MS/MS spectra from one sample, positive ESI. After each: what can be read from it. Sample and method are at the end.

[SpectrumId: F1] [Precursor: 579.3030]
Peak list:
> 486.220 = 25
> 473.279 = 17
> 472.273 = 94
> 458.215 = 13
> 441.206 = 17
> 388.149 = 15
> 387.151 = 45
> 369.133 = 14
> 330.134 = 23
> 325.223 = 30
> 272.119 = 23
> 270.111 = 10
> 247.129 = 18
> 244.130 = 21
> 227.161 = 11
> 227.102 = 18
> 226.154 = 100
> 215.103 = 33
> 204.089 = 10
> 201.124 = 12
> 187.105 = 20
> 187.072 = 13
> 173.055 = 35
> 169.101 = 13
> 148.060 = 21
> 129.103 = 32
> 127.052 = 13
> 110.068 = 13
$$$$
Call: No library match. No confident formula. By mass alone: 169.101 C13H13+, 129.103 C6H13N2O+. It comes off at 3.5 min.

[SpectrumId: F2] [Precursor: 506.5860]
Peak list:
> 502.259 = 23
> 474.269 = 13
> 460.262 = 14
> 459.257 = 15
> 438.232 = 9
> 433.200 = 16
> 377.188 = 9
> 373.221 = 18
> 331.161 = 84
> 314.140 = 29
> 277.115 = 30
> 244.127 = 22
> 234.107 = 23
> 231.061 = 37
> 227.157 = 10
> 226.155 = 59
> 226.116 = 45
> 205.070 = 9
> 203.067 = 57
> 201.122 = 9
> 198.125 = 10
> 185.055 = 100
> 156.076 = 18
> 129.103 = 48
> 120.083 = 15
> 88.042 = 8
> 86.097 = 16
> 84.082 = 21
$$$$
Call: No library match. No confident formula. By mass alone: 156.076 C6H10N3O2+, 129.103 C6H13N2O+, 86.097 C5H12N+. Possible markers: 86.097 (leucine or isoleucine immonium). It comes off at 3.3 min.

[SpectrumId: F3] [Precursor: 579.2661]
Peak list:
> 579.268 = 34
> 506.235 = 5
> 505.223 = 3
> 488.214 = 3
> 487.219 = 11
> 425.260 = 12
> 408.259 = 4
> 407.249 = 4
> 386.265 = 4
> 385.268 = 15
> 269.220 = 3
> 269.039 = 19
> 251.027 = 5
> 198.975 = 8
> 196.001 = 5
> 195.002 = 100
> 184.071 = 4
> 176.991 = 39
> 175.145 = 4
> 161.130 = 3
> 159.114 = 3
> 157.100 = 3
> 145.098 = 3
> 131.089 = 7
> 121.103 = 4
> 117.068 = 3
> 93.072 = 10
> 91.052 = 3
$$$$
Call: Tentatively the lipid LPG 22:6 (C28H45O9P, [M+Na]+). It comes off at 6.9 min.
Peak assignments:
  579.268 C28H45NaO9P+ precursor
  195.002 C3H9NaO6P+

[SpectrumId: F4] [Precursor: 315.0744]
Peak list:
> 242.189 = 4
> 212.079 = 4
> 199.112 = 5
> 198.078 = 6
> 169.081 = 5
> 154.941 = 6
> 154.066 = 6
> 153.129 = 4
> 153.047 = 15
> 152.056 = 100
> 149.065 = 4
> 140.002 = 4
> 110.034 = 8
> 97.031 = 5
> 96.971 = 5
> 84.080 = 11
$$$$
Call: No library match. No confident formula. By mass alone: 110.034 C4H4N3O+, 84.080 C5H10N+. It comes off at 2.3 min.

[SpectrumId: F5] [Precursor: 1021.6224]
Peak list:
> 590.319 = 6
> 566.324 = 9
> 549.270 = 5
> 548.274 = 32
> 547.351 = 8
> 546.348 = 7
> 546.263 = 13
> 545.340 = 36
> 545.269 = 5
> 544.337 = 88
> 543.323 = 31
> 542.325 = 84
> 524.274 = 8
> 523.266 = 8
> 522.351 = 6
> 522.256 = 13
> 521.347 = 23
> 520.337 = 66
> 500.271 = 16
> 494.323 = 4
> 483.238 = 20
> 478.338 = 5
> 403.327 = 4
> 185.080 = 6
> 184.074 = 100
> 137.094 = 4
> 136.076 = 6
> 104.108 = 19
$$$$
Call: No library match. No confident formula. By mass alone: 136.076 C8H10NO+, 104.108 C5H14NO+. Possible markers: 104.108 (choline). It comes off at 6.4 min.

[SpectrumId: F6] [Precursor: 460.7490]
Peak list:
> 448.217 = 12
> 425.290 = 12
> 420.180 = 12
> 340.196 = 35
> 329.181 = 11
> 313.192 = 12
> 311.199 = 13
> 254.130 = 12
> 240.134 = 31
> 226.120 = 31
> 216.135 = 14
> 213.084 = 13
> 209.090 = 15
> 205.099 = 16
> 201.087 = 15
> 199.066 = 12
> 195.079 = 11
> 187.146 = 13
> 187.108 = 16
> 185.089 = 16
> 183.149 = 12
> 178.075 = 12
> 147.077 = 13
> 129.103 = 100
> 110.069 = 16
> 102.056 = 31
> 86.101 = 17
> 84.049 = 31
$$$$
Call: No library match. No confident formula. By mass alone: 129.103 C6H13N2O+. It comes off at 2.9 min.

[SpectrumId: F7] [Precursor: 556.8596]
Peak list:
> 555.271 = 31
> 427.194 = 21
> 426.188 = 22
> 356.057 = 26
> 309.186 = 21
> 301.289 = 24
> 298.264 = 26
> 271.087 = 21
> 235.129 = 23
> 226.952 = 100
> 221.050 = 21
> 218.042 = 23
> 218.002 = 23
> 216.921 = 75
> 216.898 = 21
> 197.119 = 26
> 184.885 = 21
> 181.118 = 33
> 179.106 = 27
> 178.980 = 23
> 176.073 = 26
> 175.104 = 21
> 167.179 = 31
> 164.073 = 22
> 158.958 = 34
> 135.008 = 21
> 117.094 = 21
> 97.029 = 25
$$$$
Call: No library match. No confident formula. By mass alone: 167.179 C12H23+, 97.029 C5H5O2+. It comes off at 10.5 min.

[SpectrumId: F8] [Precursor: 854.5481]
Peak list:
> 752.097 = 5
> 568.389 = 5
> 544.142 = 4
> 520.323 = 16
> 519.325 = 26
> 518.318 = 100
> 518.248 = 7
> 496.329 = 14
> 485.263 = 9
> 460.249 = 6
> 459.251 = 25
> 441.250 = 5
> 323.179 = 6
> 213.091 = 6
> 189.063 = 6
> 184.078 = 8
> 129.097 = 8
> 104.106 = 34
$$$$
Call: C46H81NO11P+; most likely C46H80NO11P as [M+H]+. No structure assigned. It comes off at 6.7 min.
Peak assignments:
  519.325 C30H48O5P+
  518.318 C30H47O5P+•
  496.329 C27H46NO7+
  459.251 C23H40O7P+
  441.250 C23H37O8+
  213.091 C14H13O2+
Possible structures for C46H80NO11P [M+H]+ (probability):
  PC(18:4(6Z,9Z,12Z,15Z)/PGF1alpha), CCC=CCC=CCC=CCC=CCCCCC(=O)OCC(COP(=O)([O-])OCC[N+](C)(C)C)OC(=O)CCCCCCC1C(O)CC(O)C1C=CC(O)CCCCC 0.08
  CCC=CCC(O)C=CC1C2CC(OO2)C1CC=CCCCC(=O)OC(COC(=O)CCCCCCCC=CCCCCCCCC)COP(=O)([O-])OCC[N+](C)(C)C 0.04
  something else 0.88

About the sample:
Source: Mus musculus
Acquired on: maXis 4G
Study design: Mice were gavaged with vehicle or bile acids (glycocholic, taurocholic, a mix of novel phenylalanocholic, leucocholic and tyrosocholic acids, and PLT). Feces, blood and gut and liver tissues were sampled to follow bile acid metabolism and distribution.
Sample metadata: treatment: vehicle; extract: methanol-water (7:3); material: jejunum
Dataset: Bile acids gavage experiment
